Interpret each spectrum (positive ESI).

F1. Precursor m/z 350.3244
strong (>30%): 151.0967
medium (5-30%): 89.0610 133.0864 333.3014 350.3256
[M+NH4]+ of C19H40O4; a weak lead is 2-[2-(2-tridecoxyethoxy)ethoxy]ethanol, CCCCCCCCCCCCCOCCOCCOCCO or something close to it. RT = 2.2 min.
Candidates for C19H40O4 [M+NH4]+, with the chance of each: 0.51 2-[2-(2-tridecoxyethoxy)ethoxy]ethanol, CCCCCCCCCCCCCOCCOCCOCCO | 0.49 something else

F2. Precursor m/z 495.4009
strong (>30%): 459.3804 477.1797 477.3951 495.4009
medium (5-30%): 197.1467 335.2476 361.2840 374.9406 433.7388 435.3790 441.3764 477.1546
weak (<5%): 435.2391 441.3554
Mass differences fit 2 H2O to 459.3804, C2H4O2 to 435.3790. RT = 2.0 min

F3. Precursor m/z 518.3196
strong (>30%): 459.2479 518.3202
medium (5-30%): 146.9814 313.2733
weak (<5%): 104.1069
Mass differences fit C3H9N to 459.2479. A weak lead: LPC 16:0, C24H50NO7P, [M+Na]+. RT = 1.6 min

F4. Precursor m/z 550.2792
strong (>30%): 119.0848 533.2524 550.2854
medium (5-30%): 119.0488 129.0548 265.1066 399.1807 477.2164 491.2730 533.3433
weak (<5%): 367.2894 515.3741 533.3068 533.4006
Mass differences fit NH3 to 533.2524. By mass alone: 119.0848 C9H11+. Candidate ion formulas, none certain: C29H44NO7S+, score 0.25. RT = 1.3 min

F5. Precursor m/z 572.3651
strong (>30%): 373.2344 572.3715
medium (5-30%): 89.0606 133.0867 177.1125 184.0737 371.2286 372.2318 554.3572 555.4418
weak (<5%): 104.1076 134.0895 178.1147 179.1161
Mass differences fit H2O to 554.3572. C30H55NO7P+; most likely C30H54NO7P as [M+H]+. No structure assigned. Class: Glycerophospholipids. RT = 1.9 min

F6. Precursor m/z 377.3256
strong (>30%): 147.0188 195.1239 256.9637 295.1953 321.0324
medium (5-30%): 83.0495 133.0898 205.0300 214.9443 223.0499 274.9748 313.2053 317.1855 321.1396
Best ion formula, uncertain: C21H45O5+. RT = 2.2 min

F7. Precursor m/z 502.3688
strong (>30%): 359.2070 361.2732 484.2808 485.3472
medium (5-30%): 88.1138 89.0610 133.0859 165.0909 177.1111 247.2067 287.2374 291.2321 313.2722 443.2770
[M+NH4]+ of C27H48O7; a weak lead is CCCCCCCCCc1ccc(OCCOCCOCCOCCOCCOCCO)cc1 or something close to it. RT = 1.5 min

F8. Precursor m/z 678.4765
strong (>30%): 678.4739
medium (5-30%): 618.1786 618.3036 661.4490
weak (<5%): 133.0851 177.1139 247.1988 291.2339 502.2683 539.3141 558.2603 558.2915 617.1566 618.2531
Mass differences fit NH3 to 661.4490. Composition C35H68NO11+; not identified further. A better scan would help confirm this. RT = 1.4 min

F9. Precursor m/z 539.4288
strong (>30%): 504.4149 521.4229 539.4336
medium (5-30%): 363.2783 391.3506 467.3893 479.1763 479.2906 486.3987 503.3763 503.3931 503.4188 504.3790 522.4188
Best ion formula, uncertain: C32H59O6+. RT = 1.3 min.
Candidates for C32H58O6 [M+H]+, with the chance of each: 0.37 13,20-dioxodotriacontanedioic acid, O=C(O)CCCCCCCCCCCC(=O)CCCCCCC(=O)CCCCCCCCCCCC(=O)O | 0.63 something else

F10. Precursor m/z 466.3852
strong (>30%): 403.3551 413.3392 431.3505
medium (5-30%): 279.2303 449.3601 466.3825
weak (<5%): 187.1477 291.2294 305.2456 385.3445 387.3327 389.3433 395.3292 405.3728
Mass differences fit NH3 to 449.3601, H2O + NH3 to 431.3505. A weak lead: FA 28:4;O2, C28H48O4, [M+NH4]+. RT = 2.0 min

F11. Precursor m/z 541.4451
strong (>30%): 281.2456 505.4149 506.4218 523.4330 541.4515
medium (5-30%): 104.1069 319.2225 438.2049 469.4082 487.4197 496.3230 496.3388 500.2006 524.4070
Mass differences fit H2O to 523.4330. Best ion formula, uncertain: C32H61O6+. RT = 1.7 min

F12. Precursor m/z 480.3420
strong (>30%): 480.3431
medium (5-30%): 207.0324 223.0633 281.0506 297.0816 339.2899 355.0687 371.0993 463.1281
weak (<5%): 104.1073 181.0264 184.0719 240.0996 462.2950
By mass alone: 104.1073 C5H14NO+. Commonly read as 104.1073 (choline), though other structures fit. RT = 2.0 min

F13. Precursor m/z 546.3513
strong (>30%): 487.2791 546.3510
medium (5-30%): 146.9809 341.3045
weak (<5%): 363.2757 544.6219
Mass differences fit C3H9N to 487.2791. Probably LPC 18:0, C26H54NO7P, as [M+Na]+. RT = 2.3 min

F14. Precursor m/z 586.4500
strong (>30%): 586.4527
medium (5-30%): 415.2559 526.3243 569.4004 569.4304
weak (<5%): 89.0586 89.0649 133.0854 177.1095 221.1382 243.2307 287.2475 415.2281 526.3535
Best ion formula, uncertain: C29H64NO10+. This spectrum alone may not be enough to confirm it. RT = 1.4 min

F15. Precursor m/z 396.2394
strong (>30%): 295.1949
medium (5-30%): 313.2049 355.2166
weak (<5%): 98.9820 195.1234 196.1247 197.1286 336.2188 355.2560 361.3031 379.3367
Candidate ion formulas, none certain: C18H38NO6S+, score 0.11. RT = 2.2 min

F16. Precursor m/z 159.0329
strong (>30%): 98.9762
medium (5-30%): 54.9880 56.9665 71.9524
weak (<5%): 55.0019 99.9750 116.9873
Reads as inorganic or metal-containing ion. RT = 2.4 min

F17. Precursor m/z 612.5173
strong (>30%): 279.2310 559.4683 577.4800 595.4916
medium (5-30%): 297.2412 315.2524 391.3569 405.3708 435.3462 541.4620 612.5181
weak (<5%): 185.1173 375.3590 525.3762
Mass differences fit NH3 to 595.4916, H2O + NH3 to 577.4800. C36H70NO6+; most likely C36H66O6 as [M+NH4]+. No structure assigned. RT = 2.5 min

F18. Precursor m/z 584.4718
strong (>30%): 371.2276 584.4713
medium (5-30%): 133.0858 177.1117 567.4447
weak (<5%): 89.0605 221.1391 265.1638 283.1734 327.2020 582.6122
Mass differences fit NH3 to 567.4447. [M+NH4]+ of C30H62O9; a weak lead is CCCCCCCCCCCCCCOCCOCCOCCOCCOCCOCCOCCOCCO or something close to it. Class: Organooxygen compounds. RT = 2.3 min.
Candidates for C30H62O9 [M+NH4]+, with the chance of each: 0.39 CCCCCCCCCCCCCCOCCOCCOCCOCCOCCOCCOCCOCCO | 0.05 CCCCCCCCCCCCC(C)OCCOCCOCCOCCOCCOCCOCCOCCO (in silico) | 0.56 something else

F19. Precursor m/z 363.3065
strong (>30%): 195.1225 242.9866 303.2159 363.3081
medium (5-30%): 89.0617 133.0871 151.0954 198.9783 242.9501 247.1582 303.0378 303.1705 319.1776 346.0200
Best ion formula, uncertain: C20H43O5+. A better scan would help confirm this. RT = 1.8 min

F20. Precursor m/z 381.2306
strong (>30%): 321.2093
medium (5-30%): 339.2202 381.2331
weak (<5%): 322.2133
Mass differences fit C2H2O to 339.2202, C2H4O2 to 321.2093. RT = 2.4 min

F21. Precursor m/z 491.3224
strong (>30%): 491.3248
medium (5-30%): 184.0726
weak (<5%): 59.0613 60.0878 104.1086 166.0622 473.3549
A weak lead: SM 19:2;O2, C24H47N2O6P, [M+H]+. A better scan would help confirm this. RT = 1.3 min

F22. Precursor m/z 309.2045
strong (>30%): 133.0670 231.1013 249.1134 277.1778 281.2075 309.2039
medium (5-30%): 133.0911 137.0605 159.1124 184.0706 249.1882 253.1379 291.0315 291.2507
Mass differences fit CH4O to 277.1778. RT = 1.3 min

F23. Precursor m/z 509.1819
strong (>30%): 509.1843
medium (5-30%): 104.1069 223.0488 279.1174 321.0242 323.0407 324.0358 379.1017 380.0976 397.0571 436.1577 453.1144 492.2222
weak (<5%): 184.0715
By mass alone: 104.1069 C5H14NO+. Commonly read as 104.1069 (choline), though other structures fit. RT = 2.1 min

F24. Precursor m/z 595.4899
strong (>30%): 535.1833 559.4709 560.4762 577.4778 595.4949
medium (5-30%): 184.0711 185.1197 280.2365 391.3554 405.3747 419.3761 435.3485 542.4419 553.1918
Mass differences fit H2O to 577.4778, 2 H2O to 559.4709. C36H67O6+; most likely C36H66O6 as [M+H]+. No structure assigned. RT = 2.1 min

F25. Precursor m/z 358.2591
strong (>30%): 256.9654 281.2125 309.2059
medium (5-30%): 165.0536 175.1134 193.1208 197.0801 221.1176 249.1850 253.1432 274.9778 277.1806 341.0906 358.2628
Best ion formula, uncertain: C19H36NO5+. RT = 1.3 min

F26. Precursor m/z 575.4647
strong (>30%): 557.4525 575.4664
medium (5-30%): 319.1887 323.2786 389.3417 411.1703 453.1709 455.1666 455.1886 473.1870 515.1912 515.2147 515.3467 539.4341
Mass differences fit H2O to 557.4525. Best ion formula, uncertain: C36H63O5+. RT = 2.2 min

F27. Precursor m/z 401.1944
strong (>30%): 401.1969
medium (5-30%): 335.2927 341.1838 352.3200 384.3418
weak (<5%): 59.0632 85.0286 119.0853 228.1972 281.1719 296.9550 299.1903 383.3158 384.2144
By mass alone: 119.0853 C9H11+, 85.0286 C4H5O2+. RT = 1.9 min

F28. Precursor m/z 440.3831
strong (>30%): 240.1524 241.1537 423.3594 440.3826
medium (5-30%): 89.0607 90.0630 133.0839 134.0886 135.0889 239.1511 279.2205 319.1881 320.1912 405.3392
Mass differences fit NH3 to 423.3594. By mass alone: 89.0607 C4H9O2+. Commonly read as 89.0607 (polyethylene glycol unit), though other structures fit. RT = 2.1 min

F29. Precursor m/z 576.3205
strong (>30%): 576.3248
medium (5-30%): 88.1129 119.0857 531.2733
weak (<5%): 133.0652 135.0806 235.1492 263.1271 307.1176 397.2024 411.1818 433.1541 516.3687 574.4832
By mass alone: 119.0857 C9H11+, 88.1129 C5H14N+. RT = 2.1 min

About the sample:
Run type: pooled QC
Method: positive mode
Project: Metabolomics Workbench ST000669 - GNPS - Characterization of Retinal Exudates in Coats Disease - lipid profile
Tags: Metabolomics Workbench, ST000669, MS analysis
